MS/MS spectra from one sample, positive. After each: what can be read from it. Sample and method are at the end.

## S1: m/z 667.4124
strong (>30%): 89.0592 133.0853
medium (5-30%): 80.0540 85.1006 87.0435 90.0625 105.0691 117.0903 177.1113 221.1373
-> Not annotated. The spectrum may be mixed. RT = 130 s Collision energy 35.

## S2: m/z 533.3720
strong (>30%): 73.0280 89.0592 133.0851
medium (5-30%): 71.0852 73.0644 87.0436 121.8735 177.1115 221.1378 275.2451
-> Unknown. The spectrum may be mixed. RT = 126 s Collision energy 35.

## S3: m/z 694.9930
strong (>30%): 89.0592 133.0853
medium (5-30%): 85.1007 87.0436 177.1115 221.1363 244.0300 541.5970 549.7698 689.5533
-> Unassigned. The spectrum may be mixed. RT = 119 s Collision energy 35.

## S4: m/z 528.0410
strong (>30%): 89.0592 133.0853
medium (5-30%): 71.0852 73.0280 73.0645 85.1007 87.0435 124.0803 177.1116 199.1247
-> Reads as multiply charged ion. This ion alone may not settle the call. The spectrum may be mixed. RT = 122 s Collision energy 35.

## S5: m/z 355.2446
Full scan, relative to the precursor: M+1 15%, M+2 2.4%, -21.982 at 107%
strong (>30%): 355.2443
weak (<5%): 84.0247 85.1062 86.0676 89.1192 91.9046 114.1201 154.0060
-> Composition C18H36NaO5+; not identified further. This ion alone may not settle the call. RT = 129 s Collision energy 35.

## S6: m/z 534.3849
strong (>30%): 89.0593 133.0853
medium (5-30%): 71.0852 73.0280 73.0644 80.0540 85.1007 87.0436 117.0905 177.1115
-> Unknown. The spectrum may be mixed. RT = 115 s Collision energy 35.

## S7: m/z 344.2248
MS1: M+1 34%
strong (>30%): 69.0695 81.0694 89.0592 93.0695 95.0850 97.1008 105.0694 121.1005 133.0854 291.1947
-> Unassigned. RT = 114 s Collision energy 35.

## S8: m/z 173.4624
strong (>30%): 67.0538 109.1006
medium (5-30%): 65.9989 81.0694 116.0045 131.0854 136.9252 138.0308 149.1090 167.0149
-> No annotation. RT = 125 s Collision energy 35.

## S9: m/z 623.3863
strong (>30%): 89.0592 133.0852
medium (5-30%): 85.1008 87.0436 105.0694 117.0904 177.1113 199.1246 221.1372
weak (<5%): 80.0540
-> No annotation. The spectrum may be mixed. RT = 131 s Collision energy 35.

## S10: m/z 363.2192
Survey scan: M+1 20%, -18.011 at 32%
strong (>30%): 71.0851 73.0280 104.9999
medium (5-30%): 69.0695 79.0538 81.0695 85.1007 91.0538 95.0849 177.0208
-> Tentative composition C18H35O5S+. RT = 124 s Collision energy 35.
Candidates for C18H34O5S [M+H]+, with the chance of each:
  CCCCCCCCCCCCOC(=O)CCS(=O)CCC(=O)O (in silico): 0.17
  other: 0.83

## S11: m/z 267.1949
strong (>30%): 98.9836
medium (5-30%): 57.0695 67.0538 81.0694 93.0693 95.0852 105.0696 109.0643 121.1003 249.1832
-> Composition C16H27O3+; not identified further. This scan alone may not settle the call. Much of the strong signal is not assigned to this ion. RT = 112 s Collision energy 35.

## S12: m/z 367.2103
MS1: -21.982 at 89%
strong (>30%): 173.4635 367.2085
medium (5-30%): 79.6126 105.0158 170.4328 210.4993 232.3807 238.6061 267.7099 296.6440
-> Tentative composition C20H31O6+. This scan alone may not settle the call. RT = 126 s Collision energy 35.

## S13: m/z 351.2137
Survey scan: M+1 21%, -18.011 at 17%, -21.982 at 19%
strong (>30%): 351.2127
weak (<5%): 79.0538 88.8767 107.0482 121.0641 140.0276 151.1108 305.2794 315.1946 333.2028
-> Tentative composition C18H32NaO5+. This ion alone may not settle the call. RT = 131 s Collision energy 35.

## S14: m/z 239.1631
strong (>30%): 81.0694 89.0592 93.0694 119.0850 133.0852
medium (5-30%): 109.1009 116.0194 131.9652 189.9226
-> Tentative composition C14H23O3+. RT = 113 s Collision energy 35.

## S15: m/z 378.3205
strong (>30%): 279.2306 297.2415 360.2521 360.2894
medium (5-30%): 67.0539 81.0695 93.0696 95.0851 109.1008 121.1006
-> Tentative composition C20H44NO5+. RT = 127 s Collision energy 35.

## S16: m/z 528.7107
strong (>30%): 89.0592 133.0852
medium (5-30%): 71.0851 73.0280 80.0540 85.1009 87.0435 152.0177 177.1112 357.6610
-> Not annotated. RT = 125 s Collision energy 35.

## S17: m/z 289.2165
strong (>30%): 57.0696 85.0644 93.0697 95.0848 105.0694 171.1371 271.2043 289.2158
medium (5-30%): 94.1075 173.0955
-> No annotation. RT = 110 s Collision energy 35.

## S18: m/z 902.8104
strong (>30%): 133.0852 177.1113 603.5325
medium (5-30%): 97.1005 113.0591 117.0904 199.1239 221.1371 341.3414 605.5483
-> Tentative composition C57H108NO6+. The spectrum may be mixed. RT = 126 s Collision energy 35.

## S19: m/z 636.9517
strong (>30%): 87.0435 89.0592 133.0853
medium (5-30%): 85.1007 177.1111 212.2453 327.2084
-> No confident match or formula. The spectrum may be mixed. RT = 121 s Collision energy 35.

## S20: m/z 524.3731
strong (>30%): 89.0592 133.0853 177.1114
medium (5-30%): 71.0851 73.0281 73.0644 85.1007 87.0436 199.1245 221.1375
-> Not annotated. The spectrum may be mixed. RT = 117 s Collision energy 35.

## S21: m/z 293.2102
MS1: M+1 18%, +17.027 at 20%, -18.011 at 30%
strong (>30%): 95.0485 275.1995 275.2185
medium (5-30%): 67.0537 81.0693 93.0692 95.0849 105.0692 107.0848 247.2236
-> Mass differences fit H2O to 275.1995. RT = 129 s Collision energy 35.

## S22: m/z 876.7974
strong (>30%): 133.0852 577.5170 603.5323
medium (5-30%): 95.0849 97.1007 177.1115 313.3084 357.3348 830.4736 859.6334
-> Tentative composition C55H106NO6+. The spectrum may be mixed. RT = 113 s Collision energy 35.

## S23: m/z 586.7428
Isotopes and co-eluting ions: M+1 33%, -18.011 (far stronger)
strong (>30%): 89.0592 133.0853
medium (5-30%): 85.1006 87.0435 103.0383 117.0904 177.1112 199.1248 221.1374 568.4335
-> Unknown. RT = 126 s Collision energy 35.

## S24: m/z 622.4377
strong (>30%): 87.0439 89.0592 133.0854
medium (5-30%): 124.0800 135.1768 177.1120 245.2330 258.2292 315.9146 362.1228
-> No confident match or formula. The spectrum may be mixed. RT = 120 s Collision energy 35.

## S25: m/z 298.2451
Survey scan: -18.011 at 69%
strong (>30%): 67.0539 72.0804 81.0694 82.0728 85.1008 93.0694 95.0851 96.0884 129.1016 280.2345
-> Mass differences fit H2O to 280.2345. RT = 120 s Collision energy 35.

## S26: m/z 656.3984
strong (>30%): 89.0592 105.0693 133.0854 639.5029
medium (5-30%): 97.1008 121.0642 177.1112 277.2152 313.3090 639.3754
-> Likely formula C34H54O11 ([M+NH4]+, ion C34H58NO11+). This scan alone may not settle the call. The spectrum may be mixed. RT = 111 s Collision energy 35.
Candidates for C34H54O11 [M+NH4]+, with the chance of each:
  CC(c1ccccc1)c1ccc(OCCOCCOCCOCCOCCOCCOCCOCCOCCOCCO)cc1 (in silico): 0.07
  CC(c1ccccc1)c1ccccc1OCCOCCOCCOCCOCCOCCOCCOCCOCCOCCO (in silico): 0.03
  other: 0.90

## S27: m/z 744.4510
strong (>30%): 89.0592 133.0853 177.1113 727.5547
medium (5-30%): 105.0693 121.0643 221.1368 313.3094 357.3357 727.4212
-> Likely formula C38H62O13 ([M+NH4]+, ion C38H66NO13+). This scan alone may not settle the call. The spectrum may be mixed. RT = 112 s Collision energy 35.
Candidates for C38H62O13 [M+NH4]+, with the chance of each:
  CC(c1ccccc1)c1ccc(OCCOCCOCCOCCOCCOCCOCCOCCOCCOCCOCCOCCO)cc1 (in silico): 0.10
  OCCOCCOCCOCCOCCOCCOCCOCCOCCOCCOCCOCCOc1ccc(CCc2ccccc2)cc1 (in silico): 0.04
  other: 0.86

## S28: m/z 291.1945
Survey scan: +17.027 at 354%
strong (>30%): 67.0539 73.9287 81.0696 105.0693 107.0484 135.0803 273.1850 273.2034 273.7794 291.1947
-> Composition C18H27O3+; not identified further. RT = 121 s Collision energy 35.
Candidates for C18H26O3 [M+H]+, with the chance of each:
  CC12CCC3C4CCC(=O)C=C4C(O)CC3C1CCC2O: 0.24
  oxabolone, CC12CCC3C4CCC(=O)C(O)=C4CCC3C1CCC2O: 0.19
  CC12CCC3C(CCC4=CC(=O)CC(O)C43)C1CCC2O: 0.13
  other: 0.44

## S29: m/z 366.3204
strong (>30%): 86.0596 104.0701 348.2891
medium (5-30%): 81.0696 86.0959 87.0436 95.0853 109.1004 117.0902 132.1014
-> Tentative composition C19H44NO5+. This scan alone may not settle the call. RT = 110 s Collision energy 35.

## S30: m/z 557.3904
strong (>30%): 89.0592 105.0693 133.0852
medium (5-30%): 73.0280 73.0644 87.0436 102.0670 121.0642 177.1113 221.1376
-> Reads as multiply charged ion. This ion alone may not settle the call. The spectrum may be mixed. RT = 124 s Collision energy 35.

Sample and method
Mass spectrometer: Obitrap ID-X Tribrid
Run type: pooled QC
Method: HILIC, positive ESI, metabolomics
This injection: material: Bone
Title: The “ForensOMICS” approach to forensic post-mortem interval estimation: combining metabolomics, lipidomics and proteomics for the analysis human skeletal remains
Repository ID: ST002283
